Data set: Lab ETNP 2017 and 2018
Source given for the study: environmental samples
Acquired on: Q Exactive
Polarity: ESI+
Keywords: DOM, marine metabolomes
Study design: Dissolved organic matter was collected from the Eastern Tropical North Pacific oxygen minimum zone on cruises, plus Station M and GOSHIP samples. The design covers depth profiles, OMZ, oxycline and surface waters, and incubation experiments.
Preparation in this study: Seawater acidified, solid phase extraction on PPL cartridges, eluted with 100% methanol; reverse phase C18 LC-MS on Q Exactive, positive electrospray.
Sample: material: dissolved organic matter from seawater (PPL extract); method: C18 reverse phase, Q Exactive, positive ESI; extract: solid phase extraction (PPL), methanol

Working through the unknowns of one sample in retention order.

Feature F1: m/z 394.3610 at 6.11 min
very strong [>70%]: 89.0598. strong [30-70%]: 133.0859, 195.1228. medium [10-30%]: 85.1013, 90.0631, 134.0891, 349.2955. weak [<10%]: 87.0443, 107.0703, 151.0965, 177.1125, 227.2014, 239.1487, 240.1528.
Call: Low-mass fragments fit 133.0859 C6H13O3+, 89.0598 C4H9O2+, 85.1013 C6H13+. No confident formula. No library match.

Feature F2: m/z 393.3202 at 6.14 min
very strong [>70%]: 89.0598. strong [30-70%]: 133.0860. medium [10-30%]: 85.1013 [C6H13+], 239.1492 [C10H23O6+]. weak [<10%]: 87.0442, 97.1013, 99.1169, 107.0703, 117.0912, 147.0804, 151.0965 [C6H15O4+], 177.1123, 195.1228 [C8H19O5+], 393.3214 [C21H45O6+ (precursor)].
Call: Tentatively 2-[2-[2-[2-(2-undecoxyethoxy)ethoxy]ethoxy]ethoxy]ethanol, CCCCCCCCCCCOCCOCCOCCOCCOCCO or a related isomer (C21H44O6, [M+H]+).
Ranked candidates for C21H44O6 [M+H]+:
  2-[2-[2-[2-(2-undecoxyethoxy)ethoxy]ethoxy]ethoxy]ethanol, CCCCCCCCCCCOCCOCCOCCOCCOCCO: 52%
  CCCCCCCCC(C)COCCOCCOCCOCCOCCO: 4%
  CCCCCCCC(C)CCOCCOCCOCCOCCOCCO: 3%
  CCCCCCC(C)CCCOCCOCCOCCOCCOCCO: 3%
  other: 38%

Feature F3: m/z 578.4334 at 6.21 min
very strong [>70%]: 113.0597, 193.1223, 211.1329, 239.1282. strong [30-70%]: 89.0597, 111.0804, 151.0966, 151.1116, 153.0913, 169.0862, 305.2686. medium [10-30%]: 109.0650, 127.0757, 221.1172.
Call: Low-mass fragments fit 127.0757 C7H11O2+, 113.0597 C6H9O2+, 111.0804 C7H11O+, 109.0650 C7H9O+, 89.0597 C4H9O2+. No confident formula. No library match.

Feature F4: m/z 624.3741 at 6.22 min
very strong [>70%]: 113.0597 [C6H9O2+]. medium [10-30%]: 127.0389 [C6H7O3+], 217.1228 [C14H17O2+], 391.2476 [C23H35O5+]. weak [<10%]: 81.0338, 109.0284 [C6H5O2+], 109.1009, 115.0390 [C5H7O3+], 119.0860, 123.0805, 305.2105 [C19H29O3+], 335.1852 [C19H27O5+], 363.1819 [C20H27O6+], 579.3550 [C32H51O9+ (CH3NO lost)].
Call: Tentative composition C33H54NO10+.

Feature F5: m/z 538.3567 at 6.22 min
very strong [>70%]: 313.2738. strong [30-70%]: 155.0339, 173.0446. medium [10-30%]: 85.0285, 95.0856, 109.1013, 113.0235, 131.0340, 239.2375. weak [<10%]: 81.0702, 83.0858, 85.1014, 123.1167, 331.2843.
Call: Low-mass fragments fit 123.1167 C9H15+, 113.0235 C5H5O3+, 109.1013 C8H13+, 95.0856 C7H11+, 85.1014 C6H13+, 85.0285 C4H5O2+, 83.0858 C6H11+, 81.0702 C6H9+. Tentative formulas, best first: C30H52NO5S+ (97% of fragment height). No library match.

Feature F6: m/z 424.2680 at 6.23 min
very strong [>70%]: 89.0598, 133.0860, 239.1490 [C10H23O6+]. strong [30-70%]: 161.0962 [C11H13O+]. medium [10-30%]: 177.1124, 219.1384 [C14H19O2+]. weak [<10%]: 85.1013 [C6H13+], 109.1011 [C8H13+], 113.0596 [C6H9O2+], 151.0968 [C6H15O4+], 195.1215, 200.1651, 392.3164, 407.3391.
Call: C23H38NO6+; most likely C23H34O6 as [M+NH4]+. No structure assigned.

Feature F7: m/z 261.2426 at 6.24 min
very strong [>70%]: 89.0598. strong [30-70%]: 85.1013 [C6H13+], 107.0703 [C4H11O3+]. weak [<10%]: 93.0700, 99.1169, 109.0647, 119.0858, 123.0804, 130.0860, 145.1013, 159.1171, 161.0976, 201.0917, 243.1381.
Call: Tentatively 2-(2-undecoxyethoxy)ethanol, CCCCCCCCCCCOCCOCCO or a related isomer (C15H32O3, [M+H]+).
Ranked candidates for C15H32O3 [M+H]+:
  2-(2-undecoxyethoxy)ethanol, CCCCCCCCCCCOCCOCCO: 42%
  other: 58%

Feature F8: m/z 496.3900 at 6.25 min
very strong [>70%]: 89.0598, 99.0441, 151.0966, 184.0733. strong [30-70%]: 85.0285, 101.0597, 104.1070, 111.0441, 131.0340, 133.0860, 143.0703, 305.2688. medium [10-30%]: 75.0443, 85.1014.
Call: Low-mass fragments fit 143.0703 C7H11O3+, 133.0860 C6H13O3+, 111.0441 C6H7O2+, 104.1070 C5H14NO+, 101.0597 C5H9O2+, 99.0441 C5H7O2+, 89.0598 C4H9O2+, 85.1014 C6H13+, 85.0285 C4H5O2+, 75.0443 C3H7O2+. No confident formula. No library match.

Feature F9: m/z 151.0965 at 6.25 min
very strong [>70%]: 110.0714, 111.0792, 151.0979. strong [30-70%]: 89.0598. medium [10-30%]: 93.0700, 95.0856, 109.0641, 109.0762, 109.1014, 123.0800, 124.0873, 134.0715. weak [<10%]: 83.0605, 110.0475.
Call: Tentative composition C6H15O4+. The call may need more than this one scan. Some main peaks are unassigned, so the spectrum may be mixed.

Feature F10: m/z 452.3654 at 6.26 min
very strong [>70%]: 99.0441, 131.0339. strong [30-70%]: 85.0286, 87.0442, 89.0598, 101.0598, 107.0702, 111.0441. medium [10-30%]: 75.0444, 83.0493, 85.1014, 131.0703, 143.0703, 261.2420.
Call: Low-mass fragments fit 143.0703 C7H11O3+, 131.0703 C6H11O3+, 111.0441 C6H7O2+, 107.0702 C4H11O3+, 101.0598 C5H9O2+, 99.0441 C5H7O2+, 89.0598 C4H9O2+, 87.0442 C4H7O2+, 85.1014 C6H13+, 85.0286 C4H5O2+, 83.0493 C5H7O+, 75.0444 C3H7O2+. No confident formula. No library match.

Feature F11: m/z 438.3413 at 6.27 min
very strong [>70%]: 89.0598 [C4H9O2+]. strong [30-70%]: 85.1013 [C6H13+], 117.0546 [C5H9O3+], 133.0859 [C6H13O3+], 175.1118 [C12H15O+]. medium [10-30%]: 83.0857 [C6H11+], 107.0704 [C4H11O3+], 233.1539 [C15H21O2+], 239.1490 [C10H23O6+], 393.3211 [C21H45O6+ (CH3NO lost)]. weak [<10%]: 101.0598 [C5H9O2+], 177.1122 [C8H17O4+], 287.2584 [C17H35O3+], 421.3530.
Call: Tentative composition C22H48NO7+.

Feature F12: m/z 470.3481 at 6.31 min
very strong [>70%]: 193.0860 [C11H13O3+]. strong [30-70%]: 87.0441 [C4H7O2+], 107.0491 [C7H7O+]. medium [10-30%]: 89.0598. weak [<10%]: 81.0699 [C6H9+], 83.0855 [C6H11+], 85.1013 [C6H13+], 95.0856 [C7H11+], 107.0859 [C8H11+], 109.1012 [C8H13+], 121.1012, 123.0804, 137.0970, 147.1168 [C11H15+].
Call: C26H48NO6+; most likely C26H44O6 as [M+NH4]+. No structure assigned.
Ranked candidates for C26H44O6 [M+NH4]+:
  CCCCCCCCCCCOCCOCCOCCOC(=O)CCc1ccc(O)cc1 (in silico): 22%
  other: 78%

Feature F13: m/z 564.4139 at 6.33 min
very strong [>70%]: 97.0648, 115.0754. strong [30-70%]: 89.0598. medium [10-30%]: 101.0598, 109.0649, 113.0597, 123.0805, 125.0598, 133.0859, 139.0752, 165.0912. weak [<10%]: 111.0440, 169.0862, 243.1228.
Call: Low-mass fragments fit 133.0859 C6H13O3+, 125.0598 C7H9O2+, 115.0754 C6H11O2+, 113.0597 C6H9O2+, 111.0440 C6H7O2+, 109.0649 C7H9O+, 101.0598 C5H9O2+, 97.0648 C6H9O+, 89.0598 C4H9O2+. No confident formula. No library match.

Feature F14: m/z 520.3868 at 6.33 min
very strong [>70%]: 115.0754 [C6H11O2+]. strong [30-70%]: 89.0598, 97.0649 [C6H9O+], 199.0967 [C10H15O4+]. medium [10-30%]: 101.0600 [C5H9O2+], 109.0648 [C7H9O+], 111.0440 [C6H7O2+], 113.0596 [C6H9O2+], 125.0597 [C7H9O2+], 133.0857, 139.0754 [C8H11O2+], 151.0964 [C6H15O4+], 239.1493 [C10H23O6+], 243.1231 [C12H19O5+].
Call: Tentative composition C27H54NO8+. A better scan would help confirm this.

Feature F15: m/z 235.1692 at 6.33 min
very strong [>70%]: 235.1695 [C15H23O2+ (precursor)]. medium [10-30%]: 179.1068 [C11H15O2+ (C4H8 lost)]. weak [<10%]: 81.0704 [C6H9+], 95.0856 [C7H11+], 109.1013 [C8H13+], 119.0857 [C9H11+], 121.1013, 123.0444 [C7H7O2+], 123.0804, 133.1010 [C10H13+], 147.1169 [C11H15+ (C4H8O2 lost)], 151.1121 [C10H15O+ (C5H8O lost)], 175.1478 [C13H19+ (C2H4O2 lost)], 217.1956.
Call: [M+H]+ of C15H22O2; best candidate, uncertain: 3,5-Ditert-butyl-4-hydroxybenzaldehyde, CC(C)(C)c1cc(C=O)cc(C(C)(C)C)c1O.
Ranked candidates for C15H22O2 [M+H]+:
  3,5-Ditert-butyl-4-hydroxybenzaldehyde, CC(C)(C)c1cc(C=O)cc(C(C)(C)C)c1O: 65%
  3,5-Di-tert-butylsalicylaldehyde, CC(C)(C)c1cc(C=O)c(O)c(C(C)(C)C)c1: 7%
  other: 28%

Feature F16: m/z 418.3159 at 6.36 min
very strong [>70%]: 185.0809 [C9H13O4+]. strong [30-70%]: 111.0442 [C6H7O2+], 113.0598 [C6H9O2+], 115.0755 [C6H11O2+], 129.0546 [C6H9O3+], 143.0704 [C7H11O3+], 161.0808 [C7H13O4+], 247.1175 [C11H19O6+]. medium [10-30%]: 83.0494 [C5H7O+], 89.0597, 97.0648 [C6H9O+], 101.0598 [C5H9O2+], 159.0656 [C7H11O4+], 167.1072 [C10H15O2+].
Call: Tentative composition C22H44NO6+.
Ranked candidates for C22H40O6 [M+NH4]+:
  CCCCC(CC)C1OCC(OC(=O)CCCCC(=O)OCCC(C)C)CO1: 13%
  CCOC(=O)CC(CCCCCCCCC(C)C)OC(=O)CC(C)CC(=O)O: 6%
  other: 81%

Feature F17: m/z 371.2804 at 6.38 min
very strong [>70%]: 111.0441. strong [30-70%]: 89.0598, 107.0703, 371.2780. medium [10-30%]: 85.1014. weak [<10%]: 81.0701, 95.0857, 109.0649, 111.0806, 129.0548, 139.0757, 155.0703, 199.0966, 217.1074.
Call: Tentative formulas, best first: C21H39O5+ (100% of fragment height). If right, neutral C21H38O5, [M+H]+. Assuming C21H39O5+: fragments: 217.1074 C10H17O5+, 199.0966 C10H15O4+, 155.0703 C8H11O3+, 139.0757 C8H11O2+, 129.0548 C6H9O3+, 111.0806 C7H11O+, 111.0441 C6H7O2+, 109.0649 C7H9O+, 107.0703 C4H11O3+, 95.0857 C7H11+, 85.1014 C6H13+, 81.0701 C6H9+. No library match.

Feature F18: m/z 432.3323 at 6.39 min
very strong [>70%]: 89.0598, 111.0441 [C6H7O2+], 151.0966 [C6H15O4+]. strong [30-70%]: 305.2689 [C17H37O4+]. medium [10-30%]: 85.1013 [C6H13+], 133.0860. weak [<10%]: 107.0704 [C4H11O3+], 113.0597 [C6H9O2+], 115.0754, 139.0754 [C8H11O2+], 155.0703 [C8H11O3+], 167.0704 [C9H11O3+], 199.0964 [C10H15O4+], 243.2324.
Call: C23H46NO6+; most likely C23H42O6 as [M+NH4]+. No structure assigned.

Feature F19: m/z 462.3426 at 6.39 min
very strong [>70%]: 185.0809 [C9H13O4+]. strong [30-70%]: 89.0597, 139.0757 [C8H11O2+], 141.0910 [C8H13O2+], 291.1435 [C13H23O7+]. medium [10-30%]: 85.1012 [C6H13+], 95.0856 [C7H11+], 97.0648 [C6H9O+], 111.0805 [C7H11O+], 113.0597 [C6H9O2+], 125.0600 [C7H9O2+], 141.0547 [C7H9O3+], 157.0861 [C8H13O3+], 167.0705 [C9H11O3+].
Call: Tentative composition C24H48NO7+.

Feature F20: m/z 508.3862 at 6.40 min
very strong [>70%]: 187.0966 [C9H15O4+]. strong [30-70%]: 89.0599 [C4H9O2+], 101.0599 [C5H9O2+], 123.0804, 155.0702 [C8H11O3+]. medium [10-30%]: 85.1013 [C6H13+], 97.0649 [C6H9O+], 99.0441 [C5H7O2+], 107.0701 [C4H11O3+], 109.0649 [C7H9O+], 111.0441 [C6H7O2+], 113.0597 [C6H9O2+], 121.1013, 305.1578.
Call: Tentative composition C26H54NO8+.

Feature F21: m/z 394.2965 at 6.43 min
very strong [>70%]: 89.0598, 195.1228, 265.1436 [C15H21O4+]. strong [30-70%]: 133.0859. medium [10-30%]: 85.1014 [C6H13+], 321.2068 [C19H29O4+ (C4H11N lost)]. weak [<10%]: 107.0701 [C4H11O3+], 117.0546 [C5H9O3+], 149.0596 [C9H9O2+], 151.0966 [C6H15O4+], 177.1121, 233.1178, 243.2314, 377.3267.
Call: Tentative composition C23H40NO4+.

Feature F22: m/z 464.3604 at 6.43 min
very strong [>70%]: 187.0965 [C9H15O4+]. strong [30-70%]: 155.0703 [C8H11O3+]. medium [10-30%]: 89.0598, 111.0440 [C6H7O2+], 201.1274 [C14H17O+], 261.1333. weak [<10%]: 85.1013 [C6H13+], 101.0599 [C5H9O2+], 115.0754 [C6H11O2+], 123.0804, 129.0546 [C6H9O3+], 143.0703 [C7H11O3+], 151.0960 [C6H15O4+], 173.0812 [C8H13O4+].
Call: Tentatively 6-[2-[2-(2-dodecoxyethoxy)ethoxy]ethoxy]-6-oxohexanoic acid, CCCCCCCCCCCCOCCOCCOCCOC(=O)CCCCC(=O)O or a related isomer (C24H46O7, [M+NH4]+).
Ranked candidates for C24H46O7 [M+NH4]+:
  CCCCCCCCCCCOCCOCCOCCOC(=O)CCCCCC(=O)O (in silico): 13%
  6-[2-[2-(2-dodecoxyethoxy)ethoxy]ethoxy]-6-oxohexanoic acid, CCCCCCCCCCCCOCCOCCOCCOC(=O)CCCCC(=O)O: 6%
  other: 81%

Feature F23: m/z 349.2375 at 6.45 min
very strong [>70%]: 261.1850 [C17H25O2+ (C4H8O2 lost)], 317.2114 [C20H29O3+ (CH4O lost)]. strong [30-70%]: 135.1169 [C10H15+], 163.0754 [C10H11O2+], 191.1066 [C12H15O2+], 231.1592 [C12H23O4+]. medium [10-30%]: 89.0597, 107.0855 [C8H11+], 125.0962 [C8H13O+], 153.1274 [C10H17O+], 175.1119 [C12H15O+], 203.1275 [C10H19O4+], 289.2166 [C19H29O2+ (C2H4O2 lost)], 349.2390 [C21H33O4+ (precursor)].
Call: C21H33O4+; most likely C21H32O4 as [M+H]+. No structure assigned.

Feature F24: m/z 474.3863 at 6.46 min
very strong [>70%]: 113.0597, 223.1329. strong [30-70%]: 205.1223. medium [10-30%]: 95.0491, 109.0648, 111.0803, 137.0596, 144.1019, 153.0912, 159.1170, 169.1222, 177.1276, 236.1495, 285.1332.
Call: Low-mass fragments fit 159.1170 C12H15+, 144.1019 C7H14NO2+, 113.0597 C6H9O2+, 111.0803 C7H11O+, 109.0648 C7H9O+, 95.0491 C6H7O+. No confident formula. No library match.

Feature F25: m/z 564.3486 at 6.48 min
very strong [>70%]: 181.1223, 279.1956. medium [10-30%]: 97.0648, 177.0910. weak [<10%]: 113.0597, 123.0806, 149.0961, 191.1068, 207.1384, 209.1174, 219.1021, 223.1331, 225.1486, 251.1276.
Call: Low-mass fragments fit 149.0961 C10H13O+, 97.0648 C6H9O+. No confident formula. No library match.

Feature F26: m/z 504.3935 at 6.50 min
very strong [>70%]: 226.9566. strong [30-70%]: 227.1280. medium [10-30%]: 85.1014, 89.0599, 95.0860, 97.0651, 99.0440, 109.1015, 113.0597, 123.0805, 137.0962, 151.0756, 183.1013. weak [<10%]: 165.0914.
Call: Low-mass fragments fit 137.0962 C9H13O+, 113.0597 C6H9O2+, 109.1015 C8H13+, 99.0440 C5H7O2+, 97.0651 C6H9O+, 95.0860 C7H11+, 89.0599 C4H9O2+, 85.1014 C6H13+. No confident formula. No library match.

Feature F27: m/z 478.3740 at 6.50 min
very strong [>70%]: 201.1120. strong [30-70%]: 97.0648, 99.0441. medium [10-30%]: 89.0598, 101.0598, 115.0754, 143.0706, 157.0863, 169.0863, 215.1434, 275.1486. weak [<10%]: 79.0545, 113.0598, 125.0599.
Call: Tentative formulas, best first: C25H52NO7+ (95% of fragment height). If right, neutral C25H48O7, [M+NH4]+. Assuming C25H52NO7+: fragments: 215.1434 C15H19O+, 201.1120 C10H17O4+, 169.0863 C9H13O3+, 157.0863 C8H13O3+, 143.0706 C7H11O3+, 125.0599 C7H9O2+, 115.0754 C6H11O2+, 113.0598 C6H9O2+, 101.0598 C5H9O2+, 99.0441 C5H7O2+, 97.0648 C6H9O+, 79.0545 C6H7+. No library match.

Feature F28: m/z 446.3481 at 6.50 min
very strong [>70%]: 99.0441 [C5H7O2+], 113.0597 [C6H9O2+]. strong [30-70%]: 97.0649 [C6H9O+], 111.0805 [C7H11O+]. medium [10-30%]: 89.0596, 95.0855 [C7H11+], 101.0598 [C5H9O2+], 107.0854 [C8H11+], 109.0648 [C7H9O+], 123.0806, 125.0598 [C7H9O2+], 137.0961 [C9H13O+], 153.0909 [C9H13O2+], 169.0862 [C9H13O3+].
Call: Tentative composition C24H48NO6+.
Ranked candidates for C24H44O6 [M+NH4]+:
  Sorbitan monooleate, CCCCCCCCC=CCCCCCCCC(=O)OCC(O)C1OCC(O)C1O: 23%
  CCCCCCCCCCCC(=O)OCC1COC(C)(CCC(=O)OCCCC)O1: 7%
  methyl 9-hydroxy-10-(4-oxopentanoyloxy)octadecanoate, CCCCCCCCC(OC(=O)CCC(C)=O)C(O)CCCCCCCC(=O)OC: 4%
  CCCCCCCCOC(=O)CCC1(C)OCC(COC(=O)CCCCCCC)O1: 4%
  other: 62%

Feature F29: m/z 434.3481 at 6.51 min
very strong [>70%]: 99.0441 [C5H7O2+]. medium [10-30%]: 97.0649 [C6H9O+], 115.0755 [C6H11O2+], 157.0862 [C8H13O3+]. weak [<10%]: 89.0599, 95.0856 [C7H11+], 101.0595 [C5H9O2+], 111.0443 [C6H7O2+], 113.0598 [C6H9O2+], 126.0220, 143.0707 [C7H11O3+], 161.0812 [C7H13O4+], 201.1124 [C10H17O4+], 215.1274 [C11H19O4+].
Call: C23H48NO6+; most likely C23H44O6 as [M+NH4]+. No structure assigned. A better scan would help confirm this.
